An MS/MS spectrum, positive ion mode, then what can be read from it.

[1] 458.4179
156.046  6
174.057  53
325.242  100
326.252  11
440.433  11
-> The ion is C27H56NO4+. A better scan would help confirm this. Much of the strong signal is not assigned to this ion. Observed at 2503 s.

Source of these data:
Source: Mus musculus
MS platform: LTQ Orbitrap Velos
Preparation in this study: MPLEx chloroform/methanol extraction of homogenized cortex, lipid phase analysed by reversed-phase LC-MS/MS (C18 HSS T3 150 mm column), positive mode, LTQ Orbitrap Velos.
Treatment: mock (PBS)
Extract: MPLEx chloroform/methanol, lipid phase
Strain: C57BL/6J
Method: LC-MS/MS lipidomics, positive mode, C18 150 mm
Material: brain cortex
Time: 6 days
Study: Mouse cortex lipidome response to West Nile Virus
